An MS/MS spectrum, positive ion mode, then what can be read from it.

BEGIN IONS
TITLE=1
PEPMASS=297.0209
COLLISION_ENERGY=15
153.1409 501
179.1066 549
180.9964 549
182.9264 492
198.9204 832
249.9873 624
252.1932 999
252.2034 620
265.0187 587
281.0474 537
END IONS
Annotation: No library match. No formula scored well. Retention time: 11.5 min.

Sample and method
Acquired on: Waters SYNAPT G2-S
